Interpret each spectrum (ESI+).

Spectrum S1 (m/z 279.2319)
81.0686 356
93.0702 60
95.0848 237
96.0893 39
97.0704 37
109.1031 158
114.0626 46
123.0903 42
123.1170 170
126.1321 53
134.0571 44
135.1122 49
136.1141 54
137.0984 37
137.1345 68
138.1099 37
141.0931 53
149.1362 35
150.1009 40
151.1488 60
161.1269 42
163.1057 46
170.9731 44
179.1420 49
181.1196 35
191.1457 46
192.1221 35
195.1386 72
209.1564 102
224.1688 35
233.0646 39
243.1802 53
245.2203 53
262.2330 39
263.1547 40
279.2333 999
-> By mass alone: 123.1170 C9H15+, 95.0848 C7H11+, 93.0702 C7H9+. Elutes at 5.7 min.

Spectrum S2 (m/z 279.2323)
79.0530 41
81.0696 474 = C6H9+
95.0845 222 = C7H11+
96.0926 32
97.0624 54
109.0995 135
121.1002 74 = C9H13+
123.1166 412 = C9H15+
124.1155 64
127.0721 58
135.0796 33 = C9H11O+
135.1140 44
137.0954 38 = C9H13O+
137.1315 190 = C10H17+
138.1395 60
149.1345 84
150.1377 90
151.1502 89
153.0902 35 = C9H13O2+
163.1103 50
167.1048 55
173.1312 117
174.1276 34
177.1587 41
179.1421 40 = C12H19O+
181.1239 96
192.1622 50
195.1330 75
195.1633 37
209.1602 147
210.1570 57
223.1696 78 = C14H23O2+ loss of C4H8
224.1805 61
243.2157 70
272.1533 35
279.2321 999 = C18H31O2+ (precursor)
-> Ion formula C18H31O2+; adduct and structure open. This scan alone may not settle the call. Estimated probability 0.98. Elutes at 5.7 min.

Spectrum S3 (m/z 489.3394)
81.0730 17
85.0277 61 = C4H5O2+
97.0285 15 = C5H5O2+
111.0811 21 = C7H11O+
119.0824 11
127.0392 40 = C6H7O3+
131.1348 13
166.0913 10
187.0598 142 = C8H11O5+
205.0712 19 = C8H13O6+
209.1321 9 = C16H17+
209.1532 21 = C13H21O2+
215.1033 9
217.1068 15 = C10H17O5+
221.1582 9
235.2040 10 = C14H28NaO+
261.1654 11
311.2605 11
333.2098 9
342.7099 12
392.3084 11
419.1846 17
419.2178 10
420.1865 10
428.3250 11
437.1911 13
437.3266 9
440.3283 11
455.3386 16
469.9445 9
470.3657 13
471.2760 12
487.2950 15
487.3343 28
487.3914 10
489.3416 999 = C24H50NaO8+ (precursor)
-> Tentatively CCCCCCCCCCOCCOCCOCCOCCOCCOCCOCCO or a related isomer (C24H50O8, [M+Na]+). Class: Organooxygen compounds. Another ion of the same compound would help confirm this. Estimated probability 0.52. Elutes at 5.7 min.

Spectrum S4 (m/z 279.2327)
79.0550 106 = C6H7+
81.0700 999 = C6H9+
83.0850 73 = C6H11+
95.0855 530 = C7H11+
96.0900 66
97.0272 48
101.0571 40
109.1008 326 = C8H13+
110.1027 63
123.1172 193 = C9H15+
124.1251 45
124.9996 42
125.0938 63
127.0367 39
129.0686 39
135.1206 78
137.1312 214
141.0952 42
149.1319 97 = C11H17+
151.1526 70
165.1635 42 = C12H21+
167.1039 45
168.1153 46
173.1325 107
179.1380 124
193.1571 37
195.1366 51
197.1581 45
209.1507 190
223.1692 116 = C14H23O2+ loss of C4H8
243.2120 105
244.0617 39
248.1682 51
259.1526 45
261.2218 170 = C18H29O+ loss of H2O
279.2322 936 = C18H31O2+ (precursor)
-> Ion formula C18H31O2+; adduct and structure open. Class: Fatty Acyls. Estimated probability 1.00. Elutes at 5.7 min.

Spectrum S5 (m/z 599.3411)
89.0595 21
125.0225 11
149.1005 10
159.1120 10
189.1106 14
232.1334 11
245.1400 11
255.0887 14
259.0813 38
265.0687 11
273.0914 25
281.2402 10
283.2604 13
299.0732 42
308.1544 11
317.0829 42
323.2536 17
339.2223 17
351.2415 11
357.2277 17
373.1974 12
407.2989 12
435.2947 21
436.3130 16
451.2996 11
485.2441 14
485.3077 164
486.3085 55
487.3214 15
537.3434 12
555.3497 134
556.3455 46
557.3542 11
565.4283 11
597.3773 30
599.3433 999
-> Mass differences fit CO2 to 555.3497. By mass alone: 89.0595 C4H9O2+. Elutes at 5.8 min.

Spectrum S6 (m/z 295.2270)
79.0567 144
81.0694 242 = C6H9+
82.0705 95
83.0876 79
93.0816 108
95.0835 75
99.0808 639 = C6H11O+
107.0833 121
109.0913 82
111.0750 72
111.1142 72
131.0834 88
133.1111 85
135.1117 92
149.0279 82
149.1297 65
151.1115 364 = C10H15O+
151.1324 98
159.1148 102
167.1067 118 = C10H15O2+
173.1342 72
179.1431 999 = C12H19O+
180.1467 177
183.0727 72
183.1742 115 = C12H23O+
203.1068 75
205.1588 69 = C14H21O+ loss of C4H10O2
234.1917 88
235.0896 72
265.1724 79
277.2146 776
278.0848 79
278.2136 197
279.1182 72
293.2071 164
295.2247 226 = C18H31O3+ (precursor)
-> Likely formula C18H30O3 ([M+H]+, ion C18H31O3+). Estimated probability 0.88. Elutes at 5.8 min.

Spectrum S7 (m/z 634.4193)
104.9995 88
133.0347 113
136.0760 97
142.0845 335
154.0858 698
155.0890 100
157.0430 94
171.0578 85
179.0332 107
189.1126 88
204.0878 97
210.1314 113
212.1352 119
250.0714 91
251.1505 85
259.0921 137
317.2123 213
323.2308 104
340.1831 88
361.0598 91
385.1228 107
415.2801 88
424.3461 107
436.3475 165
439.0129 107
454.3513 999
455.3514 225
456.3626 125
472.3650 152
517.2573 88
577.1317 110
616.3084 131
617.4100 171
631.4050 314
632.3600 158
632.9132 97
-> Mass differences fit C6H10O5 to 472.3650. By mass alone: 136.0760 C8H10NO+. Elutes at 5.8 min.

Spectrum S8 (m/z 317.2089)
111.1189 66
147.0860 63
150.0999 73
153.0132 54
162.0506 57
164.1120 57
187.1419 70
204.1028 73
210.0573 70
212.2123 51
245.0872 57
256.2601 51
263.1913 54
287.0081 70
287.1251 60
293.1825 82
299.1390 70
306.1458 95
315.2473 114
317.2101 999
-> Tentative composition C18H30NaO3+. This scan alone may not settle the call. Elutes at 5.9 min.

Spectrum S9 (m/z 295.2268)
79.0553 81
81.0693 215 = C6H9+
95.0475 94
99.0792 234
105.0726 91
107.0870 153
109.1000 199
119.0852 133 = C9H11+
120.0928 107 = C9H12+•
121.1004 439 = C9H13+
135.1188 127
137.0951 153 = C9H13O+
141.0920 120
149.1281 81
151.1097 88
151.1474 91 = C11H19+
157.0982 85
159.0787 107
161.1313 215
163.1124 107 = C11H15O+
171.1163 120
177.1269 124 = C12H17O+
179.1426 999 = C12H19O+
180.1446 218
182.0412 91
186.0132 85
217.1908 88
235.1685 247 = C15H23O2+ loss of C3H8O
237.1121 98
257.2561 85
261.1511 98
265.1489 98
276.1923 91
277.2166 947 = C18H29O2+ loss of H2O
279.2260 130
293.0912 94
-> Ion formula C18H31O3+; adduct and structure open. This scan alone may not settle the call. Estimated probability 0.98. Elutes at 5.9 min.

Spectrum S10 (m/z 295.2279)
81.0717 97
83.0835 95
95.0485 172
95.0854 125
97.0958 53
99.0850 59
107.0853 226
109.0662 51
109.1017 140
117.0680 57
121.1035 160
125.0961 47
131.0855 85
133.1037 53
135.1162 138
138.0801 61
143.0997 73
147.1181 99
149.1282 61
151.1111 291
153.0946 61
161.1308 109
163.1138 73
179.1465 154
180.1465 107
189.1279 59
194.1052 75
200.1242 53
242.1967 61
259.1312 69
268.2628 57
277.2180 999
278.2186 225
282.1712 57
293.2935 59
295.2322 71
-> Ion formula C18H31O3+; adduct and structure open. Elutes at 5.9 min.

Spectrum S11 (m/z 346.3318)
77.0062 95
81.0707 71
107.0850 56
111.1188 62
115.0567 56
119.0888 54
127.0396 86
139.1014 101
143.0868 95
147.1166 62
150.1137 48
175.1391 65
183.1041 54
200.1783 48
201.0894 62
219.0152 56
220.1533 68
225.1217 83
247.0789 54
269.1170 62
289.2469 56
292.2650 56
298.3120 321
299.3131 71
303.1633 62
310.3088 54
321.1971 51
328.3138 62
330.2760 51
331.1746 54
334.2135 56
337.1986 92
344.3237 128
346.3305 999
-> Ion formula C20H44NO3+; adduct and structure open. This scan alone may not settle the call. Elutes at 5.9 min.

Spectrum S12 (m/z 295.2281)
79.0579 46
81.0362 26
81.0706 72 = C6H9+
85.0614 30
91.0543 70 = C7H7+
93.0696 89 = C7H9+
95.0841 82
97.1037 30
99.0779 34
105.0683 85
107.0858 68 = C8H11+
109.1021 69
110.1066 29
123.0790 40
123.1139 76
133.0973 42
137.0952 42 = C9H13O+
151.1115 296 = C10H15O+
152.1138 54
153.0906 30
157.0128 26
161.1316 35
167.9414 26
173.1251 45
177.1201 31
179.1435 99 = C12H19O+
185.1321 28
191.1892 28
207.1353 30
235.0870 26
241.1957 37
249.2265 59
259.2045 74 = C18H27O+ loss of 2 H2O
277.2165 999 = C18H29O2+ loss of H2O
278.2192 301
293.1999 35
-> A weak lead: FA 18:3;O, C18H30O3, [M+H]+. Estimated probability 0.51. Elutes at 5.9 min.

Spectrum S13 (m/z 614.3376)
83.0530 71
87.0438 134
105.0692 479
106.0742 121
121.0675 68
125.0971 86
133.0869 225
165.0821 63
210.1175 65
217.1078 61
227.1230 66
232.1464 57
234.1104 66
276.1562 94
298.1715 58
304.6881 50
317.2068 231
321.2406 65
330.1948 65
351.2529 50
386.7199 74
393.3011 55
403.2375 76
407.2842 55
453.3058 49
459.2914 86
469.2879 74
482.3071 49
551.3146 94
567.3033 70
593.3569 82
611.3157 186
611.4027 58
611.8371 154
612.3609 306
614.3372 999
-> By mass alone: 105.0692 C8H9+, 87.0438 C4H7O2+. Elutes at 5.9 min.

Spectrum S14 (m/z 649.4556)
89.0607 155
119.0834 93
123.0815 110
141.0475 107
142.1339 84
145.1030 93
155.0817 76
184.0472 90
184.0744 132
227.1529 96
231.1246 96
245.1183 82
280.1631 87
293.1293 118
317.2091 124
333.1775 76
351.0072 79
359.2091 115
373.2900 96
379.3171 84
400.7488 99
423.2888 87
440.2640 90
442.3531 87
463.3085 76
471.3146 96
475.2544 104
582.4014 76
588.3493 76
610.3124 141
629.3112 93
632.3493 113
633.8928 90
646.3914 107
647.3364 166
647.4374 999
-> By mass alone: 155.0817 C7H11N2O2+, 142.1339 C7H16N3+. Elutes at 6.0 min.

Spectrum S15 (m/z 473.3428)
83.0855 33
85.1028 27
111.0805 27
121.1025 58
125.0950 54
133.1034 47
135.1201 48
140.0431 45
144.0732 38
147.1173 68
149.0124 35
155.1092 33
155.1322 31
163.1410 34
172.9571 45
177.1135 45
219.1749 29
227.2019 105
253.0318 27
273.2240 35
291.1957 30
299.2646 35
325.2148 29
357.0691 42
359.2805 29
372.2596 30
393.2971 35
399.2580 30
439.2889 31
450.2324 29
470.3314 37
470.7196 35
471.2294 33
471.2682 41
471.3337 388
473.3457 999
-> By mass alone: 147.1173 C11H15+, 111.0805 C7H11O+, 83.0855 C6H11+. Elutes at 6.0 min.

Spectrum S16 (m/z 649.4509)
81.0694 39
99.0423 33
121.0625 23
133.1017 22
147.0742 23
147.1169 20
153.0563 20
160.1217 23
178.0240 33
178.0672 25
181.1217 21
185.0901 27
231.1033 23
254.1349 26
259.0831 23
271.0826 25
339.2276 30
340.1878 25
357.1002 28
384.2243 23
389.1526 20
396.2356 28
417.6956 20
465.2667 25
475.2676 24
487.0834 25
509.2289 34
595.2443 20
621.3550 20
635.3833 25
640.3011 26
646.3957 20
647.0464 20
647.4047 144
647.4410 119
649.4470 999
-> By mass alone: 147.1169 C11H15+, 133.1017 C10H13+, 81.0694 C6H9+. Elutes at 6.0 min.
